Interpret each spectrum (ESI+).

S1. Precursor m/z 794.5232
146.9805 <12> C2H5NaO4P+; 179.1427 <1>; 184.0722 <60>; 185.0744 <5>; 186.0764 <2>; 441.2375 <1>; 442.2368 <1>; 479.2143 <2>; 480.2141 <1>; 573.4808 <1>; 611.4590 <100>; 612.4627 <34>; 612.5375 <2>; 613.4700 <17>; 614.4752 <6>; 615.4846 <1>; 653.4636 <1>; 735.4505 <47> C39H69NaO9P+; 736.4525 <21>; 737.4628 <16>; 738.4622 <4> C38H70NNaO9P+; 739.4704 <2>; 792.5440 <1>; 794.5237 <20> C42H78NNaO9P+ (precursor)
A weak lead: PC 34:3;O, C42H78NO9P, [M+Na]+. This scan alone may not settle the call. Retention time: 609 s.

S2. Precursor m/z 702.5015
97.0977 <5>; 109.0947 <3>; 111.1099 <4>; 121.0930 <3>; 123.1117 <3>; 124.0080 <3>; 135.1077 <8>; 138.0458 <5>; 139.1044 <5>; 177.1564 <4>; 184.0627 <100>; 185.0666 <7>; 186.0622 <5>; 265.2357 <5>; 266.2688 <8>; 279.2505 <17>; 280.2550 <4>; 284.2706 <3>; 308.2789 <4>; 311.2404 <5>; 313.2586 <7>; 314.2533 <3>; 339.2701 <63> C24H35O+; 340.2719 <23>; 364.2414 <12>; 365.2384 <6>; 438.2733 <3>; 496.0316 <3>; 561.4882 <4> C36H65O4+; 562.4827 <4> C35H64NO4+; 563.5070 <8>; 564.5001 <5>; 659.2482 <68>; 660.2510 <27>; 661.2581 <6>; 662.2635 <4>
Tentative composition C38H73NO8P+. Retention time: 584 s.

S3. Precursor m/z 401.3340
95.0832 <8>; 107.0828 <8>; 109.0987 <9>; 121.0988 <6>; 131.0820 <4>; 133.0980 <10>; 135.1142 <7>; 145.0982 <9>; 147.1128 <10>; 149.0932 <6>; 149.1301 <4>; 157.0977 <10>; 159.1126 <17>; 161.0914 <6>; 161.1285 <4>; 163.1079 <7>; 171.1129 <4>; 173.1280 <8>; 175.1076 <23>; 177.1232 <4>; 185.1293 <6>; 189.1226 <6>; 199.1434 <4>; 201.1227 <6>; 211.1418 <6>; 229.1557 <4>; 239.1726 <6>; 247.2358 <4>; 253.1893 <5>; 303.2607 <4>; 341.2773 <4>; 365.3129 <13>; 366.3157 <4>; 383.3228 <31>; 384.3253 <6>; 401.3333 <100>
Losses from the precursor: H2O to 383.3228, 2 H2O to 365.3129. Candidate ion formulas, none certain: C22H45N2O4+, score 0.39. Retention time: 574 s.

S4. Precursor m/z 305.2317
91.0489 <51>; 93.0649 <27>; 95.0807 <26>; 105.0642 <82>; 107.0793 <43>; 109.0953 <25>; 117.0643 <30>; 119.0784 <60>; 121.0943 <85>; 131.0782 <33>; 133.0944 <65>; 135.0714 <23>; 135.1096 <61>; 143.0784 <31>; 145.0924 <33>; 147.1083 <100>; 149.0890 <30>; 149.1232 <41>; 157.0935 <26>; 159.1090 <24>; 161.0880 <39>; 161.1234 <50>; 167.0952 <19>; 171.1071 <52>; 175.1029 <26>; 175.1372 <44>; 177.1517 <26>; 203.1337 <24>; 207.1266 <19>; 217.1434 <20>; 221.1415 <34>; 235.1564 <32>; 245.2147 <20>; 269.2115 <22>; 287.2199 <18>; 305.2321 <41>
Losses from the precursor: H2O to 287.2199, 2 H2O to 269.2115. Low-mass fragments fit 105.0642 C3H9N2O2+. Retention time: 517 s.

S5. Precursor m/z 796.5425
125.0968 <3>; 129.0557 <3>; 146.9829 <7> C4H4O4P+; 161.1009 <3>; 163.0765 <3>; 171.0769 <3>; 177.0931 <3>; 184.0738 <100>; 185.0779 <5>; 189.0911 <5> C12H13O2+; 199.1108 <3>; 209.0190 <3>; 251.0336 <5>; 255.1365 <3>; 279.1766 <3>; 292.2976 <4>; 294.3091 <5>; 297.1827 <6>; 305.2883 <3>; 307.3027 <6>; 312.3231 <3>; 315.1964 <7> C20H27O3+; 389.2314 <5>; 392.2926 <3>; 407.2448 <13>; 408.2428 <3>; 574.4944 <3>; 613.4811 <18>; 614.4857 <5>; 615.4915 <3>; 657.5071 <3>; 735.4469 <3>; 737.4688 <15> C39H71NaO9P+; 738.4812 <6>; 782.5562 <3>; 796.5530 <8>
Tentative composition C42H80NNaO9P+. This ion alone may not settle the call. Retention time: 599 s.

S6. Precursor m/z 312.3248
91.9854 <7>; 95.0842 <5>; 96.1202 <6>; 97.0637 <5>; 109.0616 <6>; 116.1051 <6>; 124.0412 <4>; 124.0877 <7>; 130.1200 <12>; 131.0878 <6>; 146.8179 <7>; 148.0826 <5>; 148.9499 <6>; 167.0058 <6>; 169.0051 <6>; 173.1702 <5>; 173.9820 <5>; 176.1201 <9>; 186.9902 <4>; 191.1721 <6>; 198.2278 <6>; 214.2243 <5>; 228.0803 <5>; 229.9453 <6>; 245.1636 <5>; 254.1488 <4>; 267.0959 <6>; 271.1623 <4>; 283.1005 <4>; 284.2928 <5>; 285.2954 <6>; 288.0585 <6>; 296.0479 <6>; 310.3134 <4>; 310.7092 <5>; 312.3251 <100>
Tentative composition C20H42NO+. This scan alone may not settle the call. Retention time: 607 s.

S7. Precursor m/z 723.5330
95.0817 <4>; 121.0634 <4>; 123.1146 <4>; 129.0571 <5>; 146.9798 <36>; 147.9826 <5>; 161.1363 <6>; 163.1079 <9>; 164.9929 <4>; 184.0718 <48>; 185.0771 <10>; 186.0766 <5>; 243.1672 <4>; 279.2645 <5> C17H36NaO+; 294.3101 <6>; 335.2164 <6>; 337.2691 <8>; 339.2831 <5> C19H40NaO3+; 390.2716 <4>; 418.2007 <4>; 500.4790 <12>; 501.4743 <4>; 518.4905 <4>; 519.4828 <4>; 540.0291 <4>; 540.4692 <100>; 540.8751 <5>; 541.4723 <29>; 542.4796 <11>; 543.4780 <6>; 579.5286 <7>; 664.4598 <67> C36H68NNaO6P+; 665.4631 <33>; 666.4642 <5>; 681.4744 <5>; 723.5341 <52> C39H77N2NaO6P+ (precursor)
Ion C39H77N2NaO6P+, likely [M+Na]+ of C39H77N2O6P; structure open. This scan alone may not settle the call. Retention time: 603 s.

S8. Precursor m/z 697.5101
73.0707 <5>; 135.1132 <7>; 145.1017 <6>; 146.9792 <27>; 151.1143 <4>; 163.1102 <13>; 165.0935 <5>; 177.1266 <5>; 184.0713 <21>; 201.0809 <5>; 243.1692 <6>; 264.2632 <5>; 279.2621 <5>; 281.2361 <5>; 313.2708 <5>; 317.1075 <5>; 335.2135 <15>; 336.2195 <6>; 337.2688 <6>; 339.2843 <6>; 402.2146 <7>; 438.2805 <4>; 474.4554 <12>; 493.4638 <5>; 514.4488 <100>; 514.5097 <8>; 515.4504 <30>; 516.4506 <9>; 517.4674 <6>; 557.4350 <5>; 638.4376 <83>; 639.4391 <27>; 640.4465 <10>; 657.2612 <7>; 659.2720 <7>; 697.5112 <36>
Losses from the precursor: C3H9N to 638.4376. Low-mass fragments fit 145.1017 C11H13+. Retention time: 591 s.

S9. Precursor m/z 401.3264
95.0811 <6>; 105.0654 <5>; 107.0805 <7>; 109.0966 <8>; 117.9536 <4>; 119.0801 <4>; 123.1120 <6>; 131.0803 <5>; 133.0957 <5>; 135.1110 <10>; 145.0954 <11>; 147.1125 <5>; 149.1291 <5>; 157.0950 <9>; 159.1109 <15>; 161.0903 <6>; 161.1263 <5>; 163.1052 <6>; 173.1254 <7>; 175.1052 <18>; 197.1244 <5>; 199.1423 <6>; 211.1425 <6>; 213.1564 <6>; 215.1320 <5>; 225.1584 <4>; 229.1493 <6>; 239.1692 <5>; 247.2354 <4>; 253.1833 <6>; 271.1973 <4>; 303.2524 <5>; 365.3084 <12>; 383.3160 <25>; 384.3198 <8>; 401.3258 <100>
Losses from the precursor: H2O to 383.3160. Low-mass fragments fit 161.0903 C6H13N2O3+, 145.0954 C6H13N2O2+, 135.1110 C5H15N2O2+, 133.0957 C5H13N2O2+, 131.0803 C5H11N2O2+, 119.0801 C4H11N2O2+. Retention time: 573 s.

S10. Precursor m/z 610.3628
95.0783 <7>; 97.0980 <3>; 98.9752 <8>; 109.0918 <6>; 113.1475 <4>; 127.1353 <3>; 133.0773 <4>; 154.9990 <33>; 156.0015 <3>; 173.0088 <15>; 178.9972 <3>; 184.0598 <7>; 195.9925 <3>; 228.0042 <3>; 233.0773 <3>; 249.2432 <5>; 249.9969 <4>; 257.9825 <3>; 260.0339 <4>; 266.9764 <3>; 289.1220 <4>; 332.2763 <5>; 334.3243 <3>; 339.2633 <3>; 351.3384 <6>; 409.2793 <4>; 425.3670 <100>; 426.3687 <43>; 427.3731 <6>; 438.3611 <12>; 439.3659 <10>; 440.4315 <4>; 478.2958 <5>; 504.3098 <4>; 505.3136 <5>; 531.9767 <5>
Tentative composition C31H54NaO10+. What was isolated is the M+1 isotope of that ion. Retention time: 570 s.

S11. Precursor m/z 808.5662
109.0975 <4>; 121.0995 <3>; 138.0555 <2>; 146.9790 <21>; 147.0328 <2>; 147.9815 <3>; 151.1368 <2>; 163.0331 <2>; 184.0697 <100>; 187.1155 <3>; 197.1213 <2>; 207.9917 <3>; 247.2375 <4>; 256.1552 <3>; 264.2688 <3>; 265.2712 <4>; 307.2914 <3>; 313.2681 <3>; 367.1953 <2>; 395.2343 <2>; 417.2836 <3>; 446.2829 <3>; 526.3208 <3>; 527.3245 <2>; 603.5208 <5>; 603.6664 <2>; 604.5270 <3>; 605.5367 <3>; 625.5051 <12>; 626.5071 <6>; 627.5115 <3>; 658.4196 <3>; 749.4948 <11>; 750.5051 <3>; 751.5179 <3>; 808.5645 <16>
Tentative composition C42H83NO11P+. This spectrum alone may not be enough to confirm it. Retention time: 535 s.

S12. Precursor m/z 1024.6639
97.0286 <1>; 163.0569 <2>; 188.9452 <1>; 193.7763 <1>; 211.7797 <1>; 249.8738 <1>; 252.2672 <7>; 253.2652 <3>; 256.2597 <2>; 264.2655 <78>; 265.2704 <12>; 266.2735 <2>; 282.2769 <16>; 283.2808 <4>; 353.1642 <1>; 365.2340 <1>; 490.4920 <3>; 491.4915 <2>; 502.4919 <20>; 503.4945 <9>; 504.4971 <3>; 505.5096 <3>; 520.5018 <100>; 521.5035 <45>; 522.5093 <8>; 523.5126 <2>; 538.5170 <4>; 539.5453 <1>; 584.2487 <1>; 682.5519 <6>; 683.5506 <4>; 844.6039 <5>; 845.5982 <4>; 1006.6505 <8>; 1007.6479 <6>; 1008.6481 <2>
Ion formula C52H98NO18+; adduct and structure open. Some main peaks are unassigned, so the spectrum may be mixed. Retention time: 616 s.

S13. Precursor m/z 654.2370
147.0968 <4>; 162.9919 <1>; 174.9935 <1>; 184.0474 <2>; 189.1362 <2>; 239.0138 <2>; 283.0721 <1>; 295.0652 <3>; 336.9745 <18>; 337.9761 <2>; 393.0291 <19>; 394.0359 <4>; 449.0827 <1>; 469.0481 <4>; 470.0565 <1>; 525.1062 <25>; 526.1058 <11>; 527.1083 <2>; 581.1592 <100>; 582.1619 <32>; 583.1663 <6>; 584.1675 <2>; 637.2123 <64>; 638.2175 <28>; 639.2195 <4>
Losses from the precursor: NH3 to 637.2123. Retention time: 581 s.

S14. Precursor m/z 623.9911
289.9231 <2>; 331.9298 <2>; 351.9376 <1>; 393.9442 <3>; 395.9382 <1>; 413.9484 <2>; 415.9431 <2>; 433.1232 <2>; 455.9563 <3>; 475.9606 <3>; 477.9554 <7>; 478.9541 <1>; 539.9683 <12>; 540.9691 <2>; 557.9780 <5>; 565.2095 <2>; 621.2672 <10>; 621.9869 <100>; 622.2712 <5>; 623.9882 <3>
Likely inorganic or metal-containing ion. Retention time: 572 s.

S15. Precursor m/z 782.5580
124.9981 <3>; 146.9799 <23> C2H5NaO4P+; 166.0556 <1>; 184.0719 <100>; 185.0746 <1>; 577.5120 <8>; 578.5147 <3>; 599.4931 <12>; 600.4971 <5>; 601.5015 <2>; 723.4871 <11> C39H73NaO8P+; 724.4883 <4>; 782.5589 <15> C42H82NNaO8P+ (precursor)
Tentative composition C42H82NNaO8P+. Retention time: 543 s.

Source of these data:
Organism or sample type: Homo sapiens
Instrument: maXis
Sample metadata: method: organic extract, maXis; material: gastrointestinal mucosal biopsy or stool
Data set: Human dataset
Keywords: Human, Gastrointestinal tract
